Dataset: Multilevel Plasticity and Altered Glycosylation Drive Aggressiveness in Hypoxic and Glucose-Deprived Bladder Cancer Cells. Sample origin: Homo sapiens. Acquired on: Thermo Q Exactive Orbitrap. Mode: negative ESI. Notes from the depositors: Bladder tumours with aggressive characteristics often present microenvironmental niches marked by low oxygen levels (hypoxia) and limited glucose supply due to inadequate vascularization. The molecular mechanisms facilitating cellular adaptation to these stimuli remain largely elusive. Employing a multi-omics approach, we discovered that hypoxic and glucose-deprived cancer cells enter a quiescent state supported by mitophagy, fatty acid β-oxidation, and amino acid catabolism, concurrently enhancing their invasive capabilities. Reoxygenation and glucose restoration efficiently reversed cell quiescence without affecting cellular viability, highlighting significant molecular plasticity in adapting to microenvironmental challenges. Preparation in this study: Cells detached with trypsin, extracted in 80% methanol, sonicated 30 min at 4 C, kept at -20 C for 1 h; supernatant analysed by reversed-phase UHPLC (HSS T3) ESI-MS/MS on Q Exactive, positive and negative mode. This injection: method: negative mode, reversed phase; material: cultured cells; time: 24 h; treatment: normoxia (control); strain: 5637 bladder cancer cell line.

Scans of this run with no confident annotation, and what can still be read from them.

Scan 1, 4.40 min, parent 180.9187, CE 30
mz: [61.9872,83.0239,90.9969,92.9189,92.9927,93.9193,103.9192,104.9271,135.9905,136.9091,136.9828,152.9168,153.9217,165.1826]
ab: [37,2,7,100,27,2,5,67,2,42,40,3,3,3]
Reads as inorganic or metal-containing ion. The spectrum may be mixed.

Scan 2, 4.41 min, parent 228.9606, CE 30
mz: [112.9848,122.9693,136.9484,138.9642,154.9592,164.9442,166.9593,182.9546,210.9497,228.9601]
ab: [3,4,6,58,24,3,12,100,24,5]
Reads as inorganic or metal-containing ion.

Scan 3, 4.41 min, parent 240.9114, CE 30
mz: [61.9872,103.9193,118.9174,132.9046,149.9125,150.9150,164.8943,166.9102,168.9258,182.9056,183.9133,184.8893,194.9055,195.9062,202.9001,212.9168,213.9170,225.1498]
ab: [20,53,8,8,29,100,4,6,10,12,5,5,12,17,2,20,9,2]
Reads as inorganic or metal-containing ion.

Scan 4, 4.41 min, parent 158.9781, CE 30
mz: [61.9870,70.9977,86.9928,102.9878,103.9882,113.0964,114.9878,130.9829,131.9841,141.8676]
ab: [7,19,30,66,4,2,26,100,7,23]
Precursor loses CO to 130.9829, CO2 to 114.9878.

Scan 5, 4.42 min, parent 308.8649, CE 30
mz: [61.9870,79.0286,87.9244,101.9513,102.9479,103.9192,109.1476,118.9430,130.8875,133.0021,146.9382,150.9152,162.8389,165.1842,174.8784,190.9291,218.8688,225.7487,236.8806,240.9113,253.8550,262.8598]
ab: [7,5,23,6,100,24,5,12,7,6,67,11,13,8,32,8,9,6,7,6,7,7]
Reads as inorganic or metal-containing ion.

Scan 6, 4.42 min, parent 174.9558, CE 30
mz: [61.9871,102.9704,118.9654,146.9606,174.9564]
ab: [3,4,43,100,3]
Reads as inorganic or metal-containing ion.

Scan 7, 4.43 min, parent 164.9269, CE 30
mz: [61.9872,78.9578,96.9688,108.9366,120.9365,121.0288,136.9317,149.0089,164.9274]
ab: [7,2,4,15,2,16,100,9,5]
Reads as inorganic or metal-containing ion.

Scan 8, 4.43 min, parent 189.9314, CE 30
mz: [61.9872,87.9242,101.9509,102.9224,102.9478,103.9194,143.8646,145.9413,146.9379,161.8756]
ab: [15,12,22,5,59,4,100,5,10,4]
Reads as inorganic or metal-containing ion. The spectrum may be mixed.

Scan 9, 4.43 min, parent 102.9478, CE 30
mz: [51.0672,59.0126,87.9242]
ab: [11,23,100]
Reads as inorganic or metal-containing ion. This scan alone may not settle the call.

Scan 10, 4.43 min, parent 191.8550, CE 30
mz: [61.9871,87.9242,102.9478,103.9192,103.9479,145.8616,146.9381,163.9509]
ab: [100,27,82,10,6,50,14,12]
Reads as inorganic or metal-containing ion. The spectrum may be mixed.

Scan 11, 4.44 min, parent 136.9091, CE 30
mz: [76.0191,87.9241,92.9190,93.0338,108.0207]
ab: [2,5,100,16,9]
Precursor loses CO2 to 92.9190.

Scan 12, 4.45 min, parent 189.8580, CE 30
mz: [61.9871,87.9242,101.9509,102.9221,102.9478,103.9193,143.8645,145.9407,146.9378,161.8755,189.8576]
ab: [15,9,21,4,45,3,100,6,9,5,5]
Reads as inorganic or metal-containing ion.

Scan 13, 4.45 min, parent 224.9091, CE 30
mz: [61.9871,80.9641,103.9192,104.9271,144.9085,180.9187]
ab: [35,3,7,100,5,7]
Reads as inorganic or metal-containing ion.

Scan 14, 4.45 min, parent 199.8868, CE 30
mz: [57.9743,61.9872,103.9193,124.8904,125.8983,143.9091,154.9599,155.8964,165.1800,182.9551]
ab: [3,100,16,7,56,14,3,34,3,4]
Reads as inorganic or metal-containing ion.

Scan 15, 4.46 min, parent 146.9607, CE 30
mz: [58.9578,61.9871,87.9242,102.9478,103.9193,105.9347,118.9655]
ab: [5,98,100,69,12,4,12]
Reads as inorganic or metal-containing ion. The spectrum may be mixed.

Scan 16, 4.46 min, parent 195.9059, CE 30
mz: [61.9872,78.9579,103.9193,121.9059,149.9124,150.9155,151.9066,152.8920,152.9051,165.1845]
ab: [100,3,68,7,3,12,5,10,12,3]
Reads as inorganic or metal-containing ion. The spectrum may be mixed.

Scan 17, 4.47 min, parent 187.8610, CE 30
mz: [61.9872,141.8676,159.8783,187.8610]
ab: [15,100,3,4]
Reads as inorganic or metal-containing ion.

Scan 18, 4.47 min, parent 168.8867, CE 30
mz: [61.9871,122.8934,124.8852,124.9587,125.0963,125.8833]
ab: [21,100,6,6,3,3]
Reads as inorganic or metal-containing ion.

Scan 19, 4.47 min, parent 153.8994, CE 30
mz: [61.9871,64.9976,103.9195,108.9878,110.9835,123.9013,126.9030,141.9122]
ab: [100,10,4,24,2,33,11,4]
Reads as inorganic or metal-containing ion.

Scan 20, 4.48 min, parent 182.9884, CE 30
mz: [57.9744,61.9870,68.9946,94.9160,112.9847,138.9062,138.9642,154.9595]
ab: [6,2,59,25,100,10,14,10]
Reads as inorganic or metal-containing ion.

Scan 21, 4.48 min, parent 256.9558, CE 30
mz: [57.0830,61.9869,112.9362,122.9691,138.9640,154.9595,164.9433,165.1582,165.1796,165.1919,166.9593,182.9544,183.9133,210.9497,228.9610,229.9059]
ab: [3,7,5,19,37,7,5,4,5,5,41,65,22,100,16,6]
Reads as inorganic or metal-containing ion.

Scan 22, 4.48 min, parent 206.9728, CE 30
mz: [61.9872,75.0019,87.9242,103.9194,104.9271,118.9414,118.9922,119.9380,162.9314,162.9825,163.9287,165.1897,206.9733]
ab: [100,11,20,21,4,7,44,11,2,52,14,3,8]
Reads as inorganic or metal-containing ion.
